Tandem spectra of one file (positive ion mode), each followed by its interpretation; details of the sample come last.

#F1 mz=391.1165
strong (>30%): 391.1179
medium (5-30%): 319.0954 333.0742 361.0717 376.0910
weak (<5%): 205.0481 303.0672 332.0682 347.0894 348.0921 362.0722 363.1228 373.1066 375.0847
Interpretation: Precursor loses H2O to 373.1066, CO to 363.1228. [M+H]+ of C23H18O6; best candidate, uncertain: COc1cc2c(cc1OC)-c1c(oc3c4c(ccc3c1=O)OC(C)(C)C=C4)C2=O. Likely class: Isoflavonoids. Observed at 233 s.
Candidates, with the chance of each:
  COc1cc2c(cc1OC)-c1c(oc3c4c(ccc3c1=O)OC(C)(C)C=C4)C2=O as [M+H]+: 0.63
  C=C(C)C1Cc2c(ccc3c2OC2C(O)Oc4cc(OC)c(OC)cc4C2(O)C3=O)O1 as [M+H-2H2O]+: 0.10
  something else: 0.27

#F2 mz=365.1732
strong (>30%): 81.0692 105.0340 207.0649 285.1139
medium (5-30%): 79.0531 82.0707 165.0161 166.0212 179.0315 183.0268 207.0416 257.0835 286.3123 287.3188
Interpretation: [M+H]+ of C23H24O4; best candidate, uncertain: Clusiacyclol A, CC12CCC3C1C(c1c(cc(O)c(C(=O)c4ccccc4)c1O)O2)C3(C)C. Likely class: Benzene and substituted derivatives. Observed at 253 s.
Candidates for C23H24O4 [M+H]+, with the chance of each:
  Clusiacyclol A, CC12CCC3C1C(c1c(cc(O)c(C(=O)c4ccccc4)c1O)O2)C3(C)C: 0.60
  Clusiacitran A, CC12CCC3C(C1)c1c(cc(O)c(C(=O)c4ccccc4)c1OC3(C)C)O2: 0.12
  CC12CCC3C(C1)c1c(cc(O)c(C(=O)c4ccccc4)c1O2)OC3(C)C: 0.09
  C=C(C)C1CCC2(C)CC1c1c(O)cc(O)c(C(=O)c3ccccc3)c1O2: 0.04
  CC12CCC3C1C(c1c(O)cc(O)c(C(=O)c4ccccc4)c1O2)C3(C)C: 0.04
  something else: 0.11

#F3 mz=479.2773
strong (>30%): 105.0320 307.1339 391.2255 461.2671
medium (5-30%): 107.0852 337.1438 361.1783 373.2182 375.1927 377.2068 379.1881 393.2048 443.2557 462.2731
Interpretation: Precursor loses H2O to 461.2671, 2 H2O to 443.2557. Ion formula probably C30H39O5+. Observed at 262 s.

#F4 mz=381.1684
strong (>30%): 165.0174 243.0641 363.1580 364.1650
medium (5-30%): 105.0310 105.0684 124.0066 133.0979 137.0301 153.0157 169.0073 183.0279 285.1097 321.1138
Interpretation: Precursor loses H2O to 363.1580. Ion formula probably C23H25O5+. Observed at 283 s.

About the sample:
MS platform: Maxis II HD Bruker q-TOF
Study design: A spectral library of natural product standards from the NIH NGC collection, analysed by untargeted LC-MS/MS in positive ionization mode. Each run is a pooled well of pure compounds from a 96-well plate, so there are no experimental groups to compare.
Material: 4-[(3S)-7-hydroxy-8-(3-methylbut-2-enyl)-3,4-dihydro-2H-chromen-3-yl]benzene-1,3-diol
Run type: standard
Data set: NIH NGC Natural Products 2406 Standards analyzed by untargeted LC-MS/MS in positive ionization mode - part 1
Keywords: Natural Products, NIH, Standards, Spectral libraries, Pure compounds
